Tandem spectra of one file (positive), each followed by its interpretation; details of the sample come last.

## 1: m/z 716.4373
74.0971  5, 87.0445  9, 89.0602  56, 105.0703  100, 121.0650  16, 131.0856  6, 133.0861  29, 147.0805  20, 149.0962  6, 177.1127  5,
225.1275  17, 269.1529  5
Ion formula probably C40H62NO10+. tR 605 s.
Peaks: 87.0445 C4H7O2+; 105.0703 C8H9+; 121.0650 C8H9O+; 131.0856 C10H11+; 147.0805 C10H11O+; 149.0962 C10H13O+; 225.1275 C16H17O+

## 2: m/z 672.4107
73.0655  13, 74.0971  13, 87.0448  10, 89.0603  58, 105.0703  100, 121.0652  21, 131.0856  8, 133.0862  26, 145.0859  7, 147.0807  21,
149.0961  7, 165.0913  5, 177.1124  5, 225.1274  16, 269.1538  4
Ion formula probably C33H63KNO10+. Another ion of the same compound would help confirm this. tR 605 s.
Peaks: 73.0655 C4H9O+; 74.0971 C4H12N+; 87.0448 C4H7O2+; 89.0603 C4H9O2+; 105.0703 C8H9+; 121.0652 C8H9O+; 131.0856 C10H11+; 133.0862 C6H13O3+; 145.0859 C7H13O3+; 147.0807 C10H11O+; 149.0961 C10H13O+; 165.0913 C10H13O2+; 177.1124 C8H17O4+; 225.1274 C16H17O+; 269.1538 C18H21O2+

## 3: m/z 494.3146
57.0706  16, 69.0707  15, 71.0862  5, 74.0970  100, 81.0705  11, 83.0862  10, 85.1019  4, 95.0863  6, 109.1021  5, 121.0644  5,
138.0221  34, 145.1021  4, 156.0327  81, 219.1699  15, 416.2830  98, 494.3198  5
Candidate ion formulas, none certain: C24H48NO7S+ (score 0.33, explains 71%). Fragments with one fitting formula: 95.0863 C7H11+, 83.0862 C6H11+, 81.0705 C6H9+, 74.0970 C4H12N+. tR 606 s.

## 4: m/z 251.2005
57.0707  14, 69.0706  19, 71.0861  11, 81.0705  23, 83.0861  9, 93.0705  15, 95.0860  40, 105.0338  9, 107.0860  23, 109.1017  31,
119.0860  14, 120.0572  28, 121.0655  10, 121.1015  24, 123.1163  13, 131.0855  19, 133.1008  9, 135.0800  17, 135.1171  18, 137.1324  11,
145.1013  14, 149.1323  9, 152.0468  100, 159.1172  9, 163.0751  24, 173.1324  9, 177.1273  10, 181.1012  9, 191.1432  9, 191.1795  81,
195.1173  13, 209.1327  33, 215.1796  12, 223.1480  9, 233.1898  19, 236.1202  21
C16H27O2+; most likely C16H26O2 as [M+H]+. No structure assigned. tR 607 s.
Peaks: 57.0707 C4H9+; 69.0706 C5H9+; 71.0861 C5H11+; 81.0705 C6H9+; 83.0861 C6H11+; 93.0705 C7H9+; 95.0860 C7H11+; 105.0338 C7H5O+; 107.0860 C8H11+; 109.1017 C8H13+; 119.0860 C9H11+; 120.0572 C8H8O+•; 121.0655 C8H9O+; 121.1015 C9H13+; 123.1163 C9H15+; 131.0855 C10H11+; 133.1008 C10H13+; 135.0800 C9H11O+; 135.1171 C10H15+; 137.1324 C10H17+; 149.1323 C11H17+; 173.1324 C13H17+ (C3H10O2 lost); 177.1273 C12H17O+ (C4H10O lost); 191.1432 C13H19O+ (C3H8O lost); 191.1795 C14H23+ (C2H4O2 lost); 215.1796 C16H23+ (2 H2O lost); 233.1898 C16H25O+ (H2O lost)
Structure candidates for C16H26O2 [M+H]+, most likely first: Sclareolide, CC1(C)CCCC2(C)C1CCC1(C)OC(=O)CC12 (0.25); CC1CCC2C(C)(C)CCCC23CC(=O)OC13C (0.07); CC1CCC2=C(CCCC2(C)C)C1(C)CC(=O)O (0.04); CC1(C)CCCC2(C)C3CCC(=O)OC3CCC12 (0.03); something else (0.61)

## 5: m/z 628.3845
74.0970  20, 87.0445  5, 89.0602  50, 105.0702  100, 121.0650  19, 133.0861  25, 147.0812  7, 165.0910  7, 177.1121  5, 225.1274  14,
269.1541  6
Ion formula probably C36H54NO8+. tR 607 s.
Peaks: 87.0445 C4H7O2+; 105.0702 C8H9+; 121.0650 C8H9O+; 147.0812 C10H11O+; 165.0910 C10H13O2+; 225.1274 C16H17O+; 269.1541 C18H21O2+

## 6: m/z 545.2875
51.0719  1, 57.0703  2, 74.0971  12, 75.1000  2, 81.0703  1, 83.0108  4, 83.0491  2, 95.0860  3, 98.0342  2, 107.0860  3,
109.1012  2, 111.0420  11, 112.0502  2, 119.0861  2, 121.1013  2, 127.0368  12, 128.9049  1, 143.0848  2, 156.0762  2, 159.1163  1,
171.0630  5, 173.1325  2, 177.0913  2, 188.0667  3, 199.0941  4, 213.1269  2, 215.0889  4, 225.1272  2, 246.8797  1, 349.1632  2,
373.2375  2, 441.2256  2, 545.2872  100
Ion formula probably C32H42NaO6+. tR 608 s.
Peaks: 57.0703 C4H9+; 81.0703 C6H9+; 83.0108 C2H4NaO2+; 83.0491 C5H7O+; 95.0860 C7H11+; 107.0860 C8H11+; 109.1012 C8H13+; 111.0420 C4H8NaO2+; 119.0861 C9H11+; 121.1013 C9H13+; 127.0368 C4H8NaO3+; 159.1163 C12H15+; 171.0630 C6H12NaO4+; 173.1325 C13H17+; 177.0913 C11H13O2+; 199.0941 C8H16NaO4+; 215.0889 C8H16NaO5+; 225.1272 C16H17O+; 349.1632 C17H26NaO6+; 373.2375 C23H33O4+; 441.2256 C24H34NaO6+; 545.2872 C32H42NaO6+ precursor

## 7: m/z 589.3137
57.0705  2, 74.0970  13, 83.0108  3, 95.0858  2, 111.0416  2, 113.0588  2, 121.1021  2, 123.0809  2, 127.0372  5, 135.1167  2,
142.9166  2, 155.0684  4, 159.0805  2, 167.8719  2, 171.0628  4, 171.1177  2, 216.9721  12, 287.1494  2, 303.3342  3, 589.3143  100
Fragments with one fitting formula: 171.1177 C13H15+, 159.0805 C11H11O+, 135.1167 C10H15+, 123.0809 C8H11O+, 95.0858 C7H11+, 74.0970 C4H12N+, 57.0705 C4H9+. tR 609 s.

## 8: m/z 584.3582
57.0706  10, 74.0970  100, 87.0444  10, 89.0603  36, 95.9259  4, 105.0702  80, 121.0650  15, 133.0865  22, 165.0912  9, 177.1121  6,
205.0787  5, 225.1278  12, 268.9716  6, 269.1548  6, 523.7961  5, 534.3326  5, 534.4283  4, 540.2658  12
Candidate ion formulas, none certain: C34H50NO7+ (score 0.81, explains 71%). Under C34H50NO7+: fragment formulas: 269.1548 C18H21O2+, 225.1278 C16H17O+, 165.0912 C10H13O2+, 121.0650 C8H9O+, 105.0702 C8H9+, 87.0444 C4H7O2+, 74.0970 C4H12N+, 57.0706 C4H9+. tR 609 s.

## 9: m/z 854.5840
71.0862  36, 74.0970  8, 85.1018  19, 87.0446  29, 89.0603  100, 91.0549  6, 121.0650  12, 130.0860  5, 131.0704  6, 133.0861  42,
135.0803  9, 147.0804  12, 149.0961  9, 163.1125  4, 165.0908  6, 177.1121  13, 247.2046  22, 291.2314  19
Tentatively CCCCCCCCCc1ccc(OCCOCCOCCOCCOCCOCCOCCOCCOCCOCCOCCOCCOCCOCCO)cc1 or a related isomer (C43H80O15, [M+NH4]+). tR 611 s.
Peaks: 71.0862 C5H11+; 85.1018 C6H13+; 87.0446 C4H7O2+; 89.0603 C4H9O2+; 91.0549 C7H7+; 121.0650 C8H9O+; 131.0704 C6H11O3+; 133.0861 C6H13O3+; 135.0803 C9H11O+; 147.0804 C10H11O+; 149.0961 C10H13O+; 163.1125 C11H15O+; 165.0908 C10H13O2+; 177.1121 C8H17O4+
Structure candidates for C43H80O15 [M+NH4]+, most likely first: CCCCCCCCCc1ccc(OCCOCCOCCOCCOCCOCCOCCOCCOCCOCCOCCOCCOCCOCCO)cc1 (0.33); CCC(C)CCC(CC)c1ccc(OCCOCCOCCOCCOCCOCCOCCOCCOCCOCCOCCOCCOCCOCCO)cc1 (0.06); CCCCCCC(C)(C)c1ccc(OCCOCCOCCOCCOCCOCCOCCOCCOCCOCCOCCOCCOCCOCCO)cc1 (0.04); something else (0.57)

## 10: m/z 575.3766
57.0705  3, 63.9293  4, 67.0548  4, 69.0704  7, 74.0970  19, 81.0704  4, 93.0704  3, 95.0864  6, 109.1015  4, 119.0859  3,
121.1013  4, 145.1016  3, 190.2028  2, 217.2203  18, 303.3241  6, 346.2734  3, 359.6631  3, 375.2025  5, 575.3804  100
Ion formula C28H56NaO10+; adduct and structure open. Another ion of the same compound would help confirm this. tR 612 s.

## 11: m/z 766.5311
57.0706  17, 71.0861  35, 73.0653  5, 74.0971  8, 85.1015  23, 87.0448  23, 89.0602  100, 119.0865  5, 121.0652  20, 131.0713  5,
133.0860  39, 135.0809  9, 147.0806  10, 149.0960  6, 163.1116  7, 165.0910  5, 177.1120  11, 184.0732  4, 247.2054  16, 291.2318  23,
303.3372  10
Tentatively CCCCCCCCCc1ccc(OCCOCCOCCOCCOCCOCCOCCOCCOCCOCCOCCOCCO)cc1 or a related isomer (C39H72O13, [M+NH4]+). tR 614 s.
Peaks: 57.0706 C4H9+; 71.0861 C5H11+; 73.0653 C4H9O+; 85.1015 C6H13+; 87.0448 C4H7O2+; 89.0602 C4H9O2+; 119.0865 C9H11+; 121.0652 C8H9O+; 131.0713 C6H11O3+; 133.0860 C6H13O3+; 135.0809 C9H11O+; 147.0806 C10H11O+; 149.0960 C10H13O+; 163.1116 C11H15O+; 165.0910 C10H13O2+; 177.1120 C8H17O4+; 247.2054 C17H27O+; 291.2318 C19H31O2+
Structure candidates for C39H72O13 [M+NH4]+, most likely first: CCCCCCCCCc1ccc(OCCOCCOCCOCCOCCOCCOCCOCCOCCOCCOCCOCCO)cc1 (0.34); CCCCCCC(C)(C)c1ccc(OCCOCCOCCOCCOCCOCCOCCOCCOCCOCCOCCOCCO)cc1 (0.10); CCC(C)CCC(CC)c1ccc(OCCOCCOCCOCCOCCOCCOCCOCCOCCOCCOCCOCCO)cc1 (0.06); CCCCC(CCCC)c1ccc(OCCOCCOCCOCCOCCOCCOCCOCCOCCOCCOCCOCCO)cc1 (0.03); something else (0.47)

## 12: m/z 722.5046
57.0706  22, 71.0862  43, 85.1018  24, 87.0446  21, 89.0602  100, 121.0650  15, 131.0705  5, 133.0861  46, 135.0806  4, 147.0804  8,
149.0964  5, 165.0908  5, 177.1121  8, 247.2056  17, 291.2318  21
Tentatively CCCCCCCCCc1ccc(OCCOCCOCCOCCOCCOCCOCCOCCOCCOCCOCCO)cc1 or a related isomer (C37H68O12, [M+NH4]+). Class: Phenol ethers. tR 614 s.
Peaks: 57.0706 C4H9+; 71.0862 C5H11+; 85.1018 C6H13+; 87.0446 C4H7O2+; 89.0602 C4H9O2+; 121.0650 C8H9O+; 131.0705 C6H11O3+; 133.0861 C6H13O3+; 135.0806 C9H11O+; 147.0804 C10H11O+; 149.0964 C10H13O+; 165.0908 C10H13O2+; 177.1121 C8H17O4+; 247.2056 C17H27O+; 291.2318 C19H31O2+
Structure candidates for C37H68O12 [M+NH4]+, most likely first: CCCCCCCCCc1ccc(OCCOCCOCCOCCOCCOCCOCCOCCOCCOCCOCCO)cc1 (0.37); CCCCCCC(C)(C)c1ccc(OCCOCCOCCOCCOCCOCCOCCOCCOCCOCCOCCO)cc1 (0.11); CCC(C)CCC(CC)c1ccc(OCCOCCOCCOCCOCCOCCOCCOCCOCCOCCOCCO)cc1 (0.06); something else (0.46)

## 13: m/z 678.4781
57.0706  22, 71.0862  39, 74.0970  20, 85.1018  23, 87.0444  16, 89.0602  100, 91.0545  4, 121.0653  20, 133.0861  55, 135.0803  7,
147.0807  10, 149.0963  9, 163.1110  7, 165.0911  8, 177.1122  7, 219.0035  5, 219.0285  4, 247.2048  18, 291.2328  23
Tentatively CC(C)CCCCCCc1ccc(OCCOCCOCCOCCOCCOCCOCCOCCOCCOCCO)cc1 or a related isomer (C35H64O11, [M+NH4]+). Class: Phenol ethers. tR 616 s.
Peaks: 57.0706 C4H9+; 71.0862 C5H11+; 85.1018 C6H13+; 87.0444 C4H7O2+; 89.0602 C4H9O2+; 91.0545 C7H7+; 121.0653 C8H9O+; 133.0861 C6H13O3+; 135.0803 C9H11O+; 147.0807 C10H11O+; 149.0963 C10H13O+; 165.0911 C10H13O2+; 177.1122 C8H17O4+; 219.0285 C11H7O5+; 291.2328 C19H31O2+
Structure candidates for C35H64O11 [M+NH4]+, most likely first: CCCCCCCCCc1ccc(OCCOCCOCCOCCOCCOCCOCCOCCOCCOCCO)cc1 (0.29); CCCCCCC(C)(C)c1ccc(OCCOCCOCCOCCOCCOCCOCCOCCOCCOCCO)cc1 (0.14); CC(C)C(C)CC(C)(C)c1ccc(OCCOCCOCCOCCOCCOCCOCCOCCOCCOCCO)cc1 (0.06); CC(C)CCCCCCc1ccc(OCCOCCOCCOCCOCCOCCOCCOCCOCCOCCO)cc1 (0.03); something else (0.48)

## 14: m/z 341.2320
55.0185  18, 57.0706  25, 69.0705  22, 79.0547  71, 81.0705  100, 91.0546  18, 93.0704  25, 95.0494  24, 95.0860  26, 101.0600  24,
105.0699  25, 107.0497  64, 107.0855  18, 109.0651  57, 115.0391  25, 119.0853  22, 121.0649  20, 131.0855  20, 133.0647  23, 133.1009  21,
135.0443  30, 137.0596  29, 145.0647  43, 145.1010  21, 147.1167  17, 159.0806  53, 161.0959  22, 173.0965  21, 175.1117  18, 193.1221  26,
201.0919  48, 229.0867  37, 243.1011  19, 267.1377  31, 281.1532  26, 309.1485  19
Ion formula probably C19H33O5+. tR 616 s.
Peaks: 55.0185 C3H3O+; 57.0706 C4H9+; 69.0705 C5H9+; 79.0547 C6H7+; 81.0705 C6H9+; 91.0546 C7H7+; 93.0704 C7H9+; 95.0494 C6H7O+; 95.0860 C7H11+; 101.0600 C5H9O2+; 105.0699 C8H9+; 107.0497 C7H7O+; 107.0855 C8H11+; 109.0651 C7H9O+; 115.0391 C5H7O3+; 119.0853 C9H11+; 121.0649 C8H9O+; 131.0855 C10H11+; 133.0647 C9H9O+; 133.1009 C10H13+; 135.0443 C8H7O2+; 137.0596 C8H9O2+; 145.0647 C10H9O+; 145.1010 C11H13+; 147.1167 C11H15+; 159.0806 C11H11O+; 161.0959 C11H13O+; 173.0965 C12H13O+; 175.1117 C12H15O+; 193.1221 C12H17O2+

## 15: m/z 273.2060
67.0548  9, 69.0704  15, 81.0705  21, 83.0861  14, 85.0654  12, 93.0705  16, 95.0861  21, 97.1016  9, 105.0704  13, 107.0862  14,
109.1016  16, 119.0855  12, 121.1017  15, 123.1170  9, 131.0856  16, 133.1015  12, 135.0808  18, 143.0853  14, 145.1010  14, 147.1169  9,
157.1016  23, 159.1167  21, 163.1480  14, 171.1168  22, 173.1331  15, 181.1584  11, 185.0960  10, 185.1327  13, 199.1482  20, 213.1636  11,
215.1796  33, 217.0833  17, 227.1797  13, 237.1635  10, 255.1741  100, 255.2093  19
C15H29O4+; most likely C15H28O4 as [M+H]+. No structure assigned. tR 621 s.
Peaks: 67.0548 C5H7+; 69.0704 C5H9+; 81.0705 C6H9+; 83.0861 C6H11+; 85.0654 C5H9O+; 93.0705 C7H9+; 95.0861 C7H11+; 97.1016 C7H13+; 105.0704 C8H9+; 107.0862 C8H11+; 109.1016 C8H13+; 119.0855 C9H11+; 121.1017 C9H13+; 123.1170 C9H15+; 131.0856 C10H11+; 133.1015 C10H13+; 135.0808 C9H11O+; 143.0853 C11H11+; 145.1010 C11H13+; 147.1169 C11H15+; 157.1016 C12H13+; 159.1167 C12H15+; 163.1480 C12H19+; 171.1168 C13H15+; 173.1331 C13H17+; 181.1584 C12H21O+ (C3H8O3 lost); 185.1327 C14H17+ (CH12O4 lost)

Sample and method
Source given for the study: environmental samples
Acquired on: Q Exactive HF
Preparation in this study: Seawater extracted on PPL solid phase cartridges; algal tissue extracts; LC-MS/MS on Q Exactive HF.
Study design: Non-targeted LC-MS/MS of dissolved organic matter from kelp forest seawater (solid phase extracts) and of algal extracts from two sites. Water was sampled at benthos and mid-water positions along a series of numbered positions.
Sample: material: seawater dissolved organic matter; setting: kelp forest site 1; water position: Mid_water; extract: PPL solid phase extraction
Title: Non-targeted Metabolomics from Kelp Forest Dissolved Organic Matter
